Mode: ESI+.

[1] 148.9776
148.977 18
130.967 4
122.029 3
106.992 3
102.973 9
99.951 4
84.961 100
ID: Reads as iron adduct ion (FeC2H7NO3+). Eluted at 1.7 min.

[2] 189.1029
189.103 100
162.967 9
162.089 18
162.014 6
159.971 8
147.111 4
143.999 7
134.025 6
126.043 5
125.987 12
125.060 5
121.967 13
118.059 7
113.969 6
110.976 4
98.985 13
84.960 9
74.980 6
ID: Ion formula probably C11H13N2O+. A better scan would help confirm this. Eluted at 1.4 min.

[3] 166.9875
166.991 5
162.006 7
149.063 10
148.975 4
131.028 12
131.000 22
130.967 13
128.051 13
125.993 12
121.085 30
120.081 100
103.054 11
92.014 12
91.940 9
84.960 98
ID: Reads as inorganic or metal-containing ion. A better scan would help confirm this. Eluted at 2.0 min.

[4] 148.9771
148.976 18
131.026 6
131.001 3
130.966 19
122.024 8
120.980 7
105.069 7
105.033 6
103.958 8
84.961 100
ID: Reads as iron adduct ion (FeC2H7NO3+). Eluted at 1.7 min.

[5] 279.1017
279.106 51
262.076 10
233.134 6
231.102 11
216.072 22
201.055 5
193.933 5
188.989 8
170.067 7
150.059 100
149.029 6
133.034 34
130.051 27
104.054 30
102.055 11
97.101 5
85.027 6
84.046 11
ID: By mass alone: 130.051 C5H8NO3+, 102.055 C4H8NO2+. Eluted at 1.3 min.

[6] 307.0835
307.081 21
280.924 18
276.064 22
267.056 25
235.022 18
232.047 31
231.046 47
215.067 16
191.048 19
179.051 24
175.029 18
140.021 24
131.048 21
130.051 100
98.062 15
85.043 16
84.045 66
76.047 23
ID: By mass alone: 84.045 C4H6NO+. Eluted at 1.3 min.

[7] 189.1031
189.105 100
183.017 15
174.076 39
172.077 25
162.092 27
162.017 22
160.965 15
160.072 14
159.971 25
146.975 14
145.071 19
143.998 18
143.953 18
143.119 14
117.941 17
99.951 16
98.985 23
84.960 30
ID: Losses from the precursor: NH3 to 172.077, HCN to 162.092. Eluted at 1.3 min.

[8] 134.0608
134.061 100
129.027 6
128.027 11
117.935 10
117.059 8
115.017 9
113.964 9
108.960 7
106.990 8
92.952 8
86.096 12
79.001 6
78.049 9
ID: Ion formula probably C8H8NO+. A better scan would help confirm this. Eluted at 1.9 min.

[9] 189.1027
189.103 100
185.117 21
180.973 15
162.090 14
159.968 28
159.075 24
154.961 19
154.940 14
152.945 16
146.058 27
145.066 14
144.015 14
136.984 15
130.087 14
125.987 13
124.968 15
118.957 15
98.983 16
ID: No confident match or formula. Eluted at 1.6 min.

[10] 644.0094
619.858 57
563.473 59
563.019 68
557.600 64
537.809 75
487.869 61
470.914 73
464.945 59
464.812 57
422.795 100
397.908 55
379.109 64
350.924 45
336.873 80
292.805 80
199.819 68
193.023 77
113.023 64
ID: Reads as inorganic or metal-containing ion. Eluted at 1.8 min.

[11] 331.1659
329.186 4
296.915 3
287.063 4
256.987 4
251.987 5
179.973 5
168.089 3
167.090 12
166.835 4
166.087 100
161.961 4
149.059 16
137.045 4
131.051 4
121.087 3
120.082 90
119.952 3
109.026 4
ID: [2M+H]+ of C9H11NO2, probably Phenylalanine, NC(Cc1ccccc1)C(=O)O. This ion alone may not settle the call. Eluted at 1.3 min.
Peaks:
- 166.087 = C9H12NO2+
- 120.082 = C8H10N+ phenylalanine immonium

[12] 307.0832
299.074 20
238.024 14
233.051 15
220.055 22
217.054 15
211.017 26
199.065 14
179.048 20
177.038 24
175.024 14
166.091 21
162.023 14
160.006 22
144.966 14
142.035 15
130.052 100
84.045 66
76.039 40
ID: By mass alone: 84.045 C4H6NO+, 76.039 C2H6NO2+. Eluted at 1.2 min.

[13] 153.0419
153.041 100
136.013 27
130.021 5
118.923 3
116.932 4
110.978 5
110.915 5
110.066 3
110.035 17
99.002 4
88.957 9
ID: Losses from the precursor: HNCO to 110.035. By mass alone: 110.035 C4H4N3O+. Eluted at 1.7 min.

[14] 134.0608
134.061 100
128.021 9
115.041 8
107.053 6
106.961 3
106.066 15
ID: The ion is C8H8NO+. Possibly formed in the source. Eluted at 2.0 min.

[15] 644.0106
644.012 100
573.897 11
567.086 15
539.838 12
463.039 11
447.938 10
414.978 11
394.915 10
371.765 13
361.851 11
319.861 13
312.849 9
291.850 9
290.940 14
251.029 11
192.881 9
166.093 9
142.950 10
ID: Reads as inorganic or metal-containing ion. Eluted at 1.2 min.

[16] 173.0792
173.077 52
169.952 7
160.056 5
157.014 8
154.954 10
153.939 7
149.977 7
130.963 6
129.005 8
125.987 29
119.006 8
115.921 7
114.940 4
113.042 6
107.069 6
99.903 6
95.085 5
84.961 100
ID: Reads as inorganic or metal-containing ion. A better scan would help confirm this. Eluted at 1.2 min.

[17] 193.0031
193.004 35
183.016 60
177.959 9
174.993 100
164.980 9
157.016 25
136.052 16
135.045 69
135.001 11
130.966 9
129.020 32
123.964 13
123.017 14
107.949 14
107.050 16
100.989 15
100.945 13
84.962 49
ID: Losses from the precursor: H2O to 174.993. By mass alone: 129.020 C5H5O4+. Eluted at 1.5 min.

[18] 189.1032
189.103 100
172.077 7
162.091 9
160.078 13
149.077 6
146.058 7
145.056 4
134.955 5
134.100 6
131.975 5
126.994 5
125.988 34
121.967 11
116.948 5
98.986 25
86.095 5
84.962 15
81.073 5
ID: Ion formula probably C11H13N2O+. A better scan would help confirm this. Eluted at 1.3 min.

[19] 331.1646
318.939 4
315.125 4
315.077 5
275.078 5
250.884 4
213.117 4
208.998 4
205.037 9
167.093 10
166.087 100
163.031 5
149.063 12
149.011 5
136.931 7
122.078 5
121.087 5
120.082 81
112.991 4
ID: [2M+H]+ of C9H11NO2, probably Phenylalanine, NC(Cc1ccccc1)C(=O)O. This ion alone may not settle the call. Eluted at 1.3 min.
Peaks:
- 166.087 = C9H12NO2+
- 120.082 = C8H10N+ phenylalanine immonium

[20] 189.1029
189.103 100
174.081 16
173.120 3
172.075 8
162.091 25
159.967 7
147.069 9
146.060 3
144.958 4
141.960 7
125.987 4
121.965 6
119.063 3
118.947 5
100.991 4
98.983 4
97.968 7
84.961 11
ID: Ion formula probably C11H13N2O+. The call may need more than this one scan. Eluted at 1.5 min.

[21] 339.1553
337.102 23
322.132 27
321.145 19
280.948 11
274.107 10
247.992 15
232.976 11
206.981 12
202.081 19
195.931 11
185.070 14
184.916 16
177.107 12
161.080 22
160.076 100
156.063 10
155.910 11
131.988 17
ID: Ion formula probably C16H23N2O6+. Eluted at 1.3 min.

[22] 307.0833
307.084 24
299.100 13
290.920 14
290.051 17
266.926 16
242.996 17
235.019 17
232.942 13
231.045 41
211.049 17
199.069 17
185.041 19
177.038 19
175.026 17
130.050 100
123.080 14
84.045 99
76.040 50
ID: By mass alone: 84.045 C4H6NO+, 76.040 C2H6NO2+. Eluted at 1.8 min.

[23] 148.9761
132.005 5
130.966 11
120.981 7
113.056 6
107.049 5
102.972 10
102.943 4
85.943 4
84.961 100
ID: Reads as iron adduct ion (FeC2H7NO3+). Eluted at 1.7 min.

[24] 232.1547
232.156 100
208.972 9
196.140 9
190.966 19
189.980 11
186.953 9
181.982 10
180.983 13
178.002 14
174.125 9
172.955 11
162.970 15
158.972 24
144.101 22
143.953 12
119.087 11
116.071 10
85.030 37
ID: The ion is C11H22NO4+. A better scan would help confirm this. Much of the strong signal is not assigned to this ion. Eluted at 1.9 min.

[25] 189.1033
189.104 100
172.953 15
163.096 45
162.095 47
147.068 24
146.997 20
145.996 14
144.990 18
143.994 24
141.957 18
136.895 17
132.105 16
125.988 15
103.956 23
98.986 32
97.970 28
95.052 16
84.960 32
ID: Ion formula probably C11H13N2O+. A better scan would help confirm this. Much of the strong signal is not assigned to this ion. Eluted at 1.3 min.

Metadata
Organism or sample type: Mus musculus
MS platform: maXis 4G
Study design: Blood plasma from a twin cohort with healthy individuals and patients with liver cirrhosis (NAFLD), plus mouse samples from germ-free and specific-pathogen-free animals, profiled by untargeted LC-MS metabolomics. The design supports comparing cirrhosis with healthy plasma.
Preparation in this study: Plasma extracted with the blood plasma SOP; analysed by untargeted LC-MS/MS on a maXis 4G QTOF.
Group: specific-pathogen-free mouse
Project: Nobel twin study blood plasma
Keywords: blood, serum, twins, NAFLD, Cirrhosis
MassIVE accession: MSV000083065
